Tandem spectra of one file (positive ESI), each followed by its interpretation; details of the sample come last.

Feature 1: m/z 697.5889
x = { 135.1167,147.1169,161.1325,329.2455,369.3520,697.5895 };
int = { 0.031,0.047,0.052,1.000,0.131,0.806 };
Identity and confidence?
Peaks explained: 369.3520 C27H45+, 329.2455 C20H34NaO2+, 161.1325 C12H17+, 147.1169 C11H15+. C47H78NaO2+; most likely C47H78O2 as [M+Na]+. No structure assigned. Retention time: 28.7 min.

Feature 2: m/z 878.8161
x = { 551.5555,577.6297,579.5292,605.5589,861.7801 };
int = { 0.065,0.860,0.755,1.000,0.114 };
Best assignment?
The ion is C55H108NO6+. Retention time: 28.8 min.

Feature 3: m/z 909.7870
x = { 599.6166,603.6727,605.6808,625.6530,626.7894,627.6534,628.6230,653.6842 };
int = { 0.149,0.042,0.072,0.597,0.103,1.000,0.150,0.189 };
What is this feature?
The ion is C57H106NaO6+. A better scan would help confirm this. Retention time: 28.8 min.

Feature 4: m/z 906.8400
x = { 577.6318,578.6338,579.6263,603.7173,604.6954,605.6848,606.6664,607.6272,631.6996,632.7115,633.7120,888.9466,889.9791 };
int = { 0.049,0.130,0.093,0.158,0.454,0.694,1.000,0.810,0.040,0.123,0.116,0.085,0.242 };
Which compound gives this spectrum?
Ion formula probably C57H110NO6+. What was isolated is the M+2 isotope of that ion. Retention time: 28.8 min.

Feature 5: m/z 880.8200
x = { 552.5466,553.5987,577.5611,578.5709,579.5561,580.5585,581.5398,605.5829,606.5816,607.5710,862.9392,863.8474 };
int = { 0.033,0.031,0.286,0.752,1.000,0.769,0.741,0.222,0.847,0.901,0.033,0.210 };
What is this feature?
Ion formula probably C55H108NO6+. What was isolated is the M+2 isotope of that ion. Retention time: 28.8 min.

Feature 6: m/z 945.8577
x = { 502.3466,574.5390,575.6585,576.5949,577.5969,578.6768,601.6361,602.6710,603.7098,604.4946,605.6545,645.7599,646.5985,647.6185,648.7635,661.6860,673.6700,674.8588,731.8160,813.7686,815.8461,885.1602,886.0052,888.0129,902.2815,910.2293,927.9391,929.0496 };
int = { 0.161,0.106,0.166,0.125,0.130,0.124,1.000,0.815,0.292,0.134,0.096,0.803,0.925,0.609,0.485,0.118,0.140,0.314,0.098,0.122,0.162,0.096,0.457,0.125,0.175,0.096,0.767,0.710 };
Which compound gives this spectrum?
Ion formula probably C59H113N2O6+. This ion alone may not settle the call. Retention time: 28.8 min.

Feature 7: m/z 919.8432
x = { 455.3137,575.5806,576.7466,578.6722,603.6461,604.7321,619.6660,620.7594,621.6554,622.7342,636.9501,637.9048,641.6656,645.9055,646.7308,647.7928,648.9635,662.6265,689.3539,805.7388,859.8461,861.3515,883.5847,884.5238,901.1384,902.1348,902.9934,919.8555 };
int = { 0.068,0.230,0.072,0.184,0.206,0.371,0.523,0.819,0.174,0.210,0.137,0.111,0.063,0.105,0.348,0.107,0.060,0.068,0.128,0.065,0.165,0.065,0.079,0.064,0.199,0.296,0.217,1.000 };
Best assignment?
Ion formula probably C57H111N2O6+. This ion alone may not settle the call. Retention time: 28.8 min.

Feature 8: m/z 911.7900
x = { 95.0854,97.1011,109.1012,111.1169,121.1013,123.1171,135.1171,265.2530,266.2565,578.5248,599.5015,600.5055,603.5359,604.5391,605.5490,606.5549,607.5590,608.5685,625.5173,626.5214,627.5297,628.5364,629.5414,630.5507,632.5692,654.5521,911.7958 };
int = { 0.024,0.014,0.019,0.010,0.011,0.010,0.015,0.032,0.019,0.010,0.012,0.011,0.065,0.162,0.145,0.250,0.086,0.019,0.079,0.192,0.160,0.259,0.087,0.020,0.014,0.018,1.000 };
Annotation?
Ion formula probably C57H106NaO6+. What was isolated is the M+2 isotope of that ion. Retention time: 28.9 min.

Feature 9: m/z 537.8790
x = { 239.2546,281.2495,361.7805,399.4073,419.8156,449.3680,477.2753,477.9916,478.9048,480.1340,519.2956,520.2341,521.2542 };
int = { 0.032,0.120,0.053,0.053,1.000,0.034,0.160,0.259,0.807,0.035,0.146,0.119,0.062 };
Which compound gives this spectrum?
Reads as inorganic or metal-containing ion. A better scan would help confirm this. Retention time: 29.2 min.

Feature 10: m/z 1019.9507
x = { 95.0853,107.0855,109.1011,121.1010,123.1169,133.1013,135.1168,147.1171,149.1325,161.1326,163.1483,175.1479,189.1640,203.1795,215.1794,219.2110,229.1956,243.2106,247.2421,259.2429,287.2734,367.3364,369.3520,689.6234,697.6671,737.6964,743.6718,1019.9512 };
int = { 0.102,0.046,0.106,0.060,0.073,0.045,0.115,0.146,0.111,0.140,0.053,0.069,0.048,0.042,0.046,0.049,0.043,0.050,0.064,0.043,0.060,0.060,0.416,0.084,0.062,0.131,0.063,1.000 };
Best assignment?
C72H123O2+; most likely C72H122O2 as [M+H]+. No structure assigned. A better scan would help confirm this. Retention time: 29.3 min.
Candidates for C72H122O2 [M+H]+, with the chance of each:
CC(C)CCCC(C)C1CCC2C3CC=C4CC(CCCCCCCCC=CCCCCCCCC(=O)OC5CCC6(C)C(=CCC7C6CCC6(C)C(C(C)CCCC(C)C)CCC76)C5)CCC4(C)C3CCC12C: 0.25
not listed: 0.75

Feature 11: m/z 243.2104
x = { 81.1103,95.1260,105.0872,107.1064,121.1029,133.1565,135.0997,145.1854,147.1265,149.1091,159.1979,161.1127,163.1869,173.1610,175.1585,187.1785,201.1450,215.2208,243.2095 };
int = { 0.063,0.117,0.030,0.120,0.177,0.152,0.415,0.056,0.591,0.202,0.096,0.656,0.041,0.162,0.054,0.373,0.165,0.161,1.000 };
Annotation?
The ion is C18H27+. A better scan would help confirm this. Some main peaks are unassigned, so the spectrum may be mixed. Retention time: 29.4 min.

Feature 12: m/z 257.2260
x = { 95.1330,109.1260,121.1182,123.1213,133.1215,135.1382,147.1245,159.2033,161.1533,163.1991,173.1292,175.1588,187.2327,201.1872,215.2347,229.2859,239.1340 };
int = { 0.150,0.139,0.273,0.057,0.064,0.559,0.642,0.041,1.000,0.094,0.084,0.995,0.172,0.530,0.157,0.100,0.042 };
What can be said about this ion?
The ion is C19H29+. A better scan would help confirm this. Some main peaks are unassigned, so the spectrum may be mixed. Retention time: 29.4 min.

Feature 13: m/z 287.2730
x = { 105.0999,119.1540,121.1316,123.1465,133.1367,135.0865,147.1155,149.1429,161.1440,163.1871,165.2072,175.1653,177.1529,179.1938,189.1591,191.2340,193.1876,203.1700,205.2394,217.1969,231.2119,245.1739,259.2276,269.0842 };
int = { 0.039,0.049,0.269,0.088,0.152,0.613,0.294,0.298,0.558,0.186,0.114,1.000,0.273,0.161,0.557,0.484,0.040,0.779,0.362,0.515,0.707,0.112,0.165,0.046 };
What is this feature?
The ion is C21H35+. A better scan would help confirm this. Some main peaks are unassigned, so the spectrum may be mixed. Retention time: 29.4 min.

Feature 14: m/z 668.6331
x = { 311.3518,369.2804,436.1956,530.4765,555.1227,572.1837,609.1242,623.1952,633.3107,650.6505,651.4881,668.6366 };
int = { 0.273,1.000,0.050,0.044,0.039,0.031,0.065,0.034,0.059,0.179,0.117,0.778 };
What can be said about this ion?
Ion formula probably C45H82NO2+. A better scan would help confirm this. Some main peaks are unassigned, so the spectrum may be mixed. Retention time: 29.4 min.

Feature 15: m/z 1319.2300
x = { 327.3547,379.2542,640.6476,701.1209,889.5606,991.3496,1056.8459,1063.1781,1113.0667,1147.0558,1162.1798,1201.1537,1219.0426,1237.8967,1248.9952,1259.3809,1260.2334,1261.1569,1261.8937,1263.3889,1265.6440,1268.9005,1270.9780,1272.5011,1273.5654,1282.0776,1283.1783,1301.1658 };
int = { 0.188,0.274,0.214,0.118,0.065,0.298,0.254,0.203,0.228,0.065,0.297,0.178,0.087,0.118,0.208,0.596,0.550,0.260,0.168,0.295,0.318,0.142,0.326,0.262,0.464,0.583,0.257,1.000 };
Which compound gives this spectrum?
Ion formula probably C90H160NO4+. This ion alone may not settle the call. Retention time: 29.5 min.

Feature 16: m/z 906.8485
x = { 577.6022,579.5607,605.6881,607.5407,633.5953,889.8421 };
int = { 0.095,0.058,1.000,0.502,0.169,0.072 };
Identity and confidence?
Ion formula probably C57H112NO6+. Retention time: 29.5 min.

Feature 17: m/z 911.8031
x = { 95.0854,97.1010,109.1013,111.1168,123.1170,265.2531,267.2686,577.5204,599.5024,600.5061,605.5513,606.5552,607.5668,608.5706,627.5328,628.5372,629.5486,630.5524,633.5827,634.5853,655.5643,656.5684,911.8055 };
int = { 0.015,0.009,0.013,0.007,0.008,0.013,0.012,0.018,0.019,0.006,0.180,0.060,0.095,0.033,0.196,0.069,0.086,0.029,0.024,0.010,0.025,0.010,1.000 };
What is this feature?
Peaks explained: 627.5328 C39H72NaO4+, 607.5668 C39H75O4+, 605.5513 C39H73O4+. C57H108NaO6+; most likely C57H108O6 as [M+Na]+. No structure assigned. Class: Glycerolipids. Retention time: 29.5 min.

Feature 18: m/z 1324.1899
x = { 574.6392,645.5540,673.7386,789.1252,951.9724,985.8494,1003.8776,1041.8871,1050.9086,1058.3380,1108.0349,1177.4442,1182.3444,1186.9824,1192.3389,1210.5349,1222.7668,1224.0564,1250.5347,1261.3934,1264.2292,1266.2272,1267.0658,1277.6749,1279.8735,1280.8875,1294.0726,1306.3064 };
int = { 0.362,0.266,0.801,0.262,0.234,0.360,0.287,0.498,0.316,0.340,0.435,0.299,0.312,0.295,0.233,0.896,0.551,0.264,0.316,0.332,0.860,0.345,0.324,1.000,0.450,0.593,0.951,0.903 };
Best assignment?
The ion is C90H156NaO4+. This ion alone may not settle the call. Retention time: 29.5 min.

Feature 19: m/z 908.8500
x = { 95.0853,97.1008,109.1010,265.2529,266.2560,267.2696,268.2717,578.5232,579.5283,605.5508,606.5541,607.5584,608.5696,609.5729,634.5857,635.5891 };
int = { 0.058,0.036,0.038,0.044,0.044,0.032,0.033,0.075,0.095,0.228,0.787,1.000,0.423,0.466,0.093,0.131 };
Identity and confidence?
Ion formula probably C57H112NO6+. What was isolated is the M+2 isotope of that ion. Retention time: 29.5 min.

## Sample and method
MS platform: LTQ Velos ETD
Study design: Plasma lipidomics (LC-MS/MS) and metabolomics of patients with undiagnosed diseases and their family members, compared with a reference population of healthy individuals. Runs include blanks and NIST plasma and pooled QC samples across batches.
Run type: pooled QC
Method: LC-MS/MS lipidomics, positive mode
Project: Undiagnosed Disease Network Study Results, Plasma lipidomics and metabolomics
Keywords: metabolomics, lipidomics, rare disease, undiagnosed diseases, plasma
